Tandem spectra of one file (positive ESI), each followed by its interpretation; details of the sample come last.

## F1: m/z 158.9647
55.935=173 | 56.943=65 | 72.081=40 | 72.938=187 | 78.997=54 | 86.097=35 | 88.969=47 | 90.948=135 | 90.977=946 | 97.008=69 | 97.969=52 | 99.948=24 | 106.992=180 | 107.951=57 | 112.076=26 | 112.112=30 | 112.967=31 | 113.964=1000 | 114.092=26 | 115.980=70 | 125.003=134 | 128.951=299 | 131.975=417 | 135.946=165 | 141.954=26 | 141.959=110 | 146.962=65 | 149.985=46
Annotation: Reads as inorganic or metal-containing ion. (p = 0.80). RT = 231 s

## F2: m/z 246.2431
57.070=17 "C4H9+ (C10H23NO2 lost)" | 70.066=31 | 71.086=6 | 85.101=6 | 88.076=78 | 102.092=27 | 106.087=70 | 124.087=254 | 125.091=11 | 148.088=7 | 165.114=5 | 202.217=6 | 228.233=59 "C14H30NO+ (H2O lost)" | 229.236=10 | 246.243=1000 "precursor"
Annotation: Composition C14H32NO2+; not identified further. Likely class: Fatty Acyls. (p = 1.00). RT = 226 s

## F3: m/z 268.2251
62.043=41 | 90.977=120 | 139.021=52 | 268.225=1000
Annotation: Composition C14H31NNaO2+; not identified further. Another ion of the same compound would help confirm this. RT = 228 s

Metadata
Acquired on: Q Exactive
Run type: blank
Method: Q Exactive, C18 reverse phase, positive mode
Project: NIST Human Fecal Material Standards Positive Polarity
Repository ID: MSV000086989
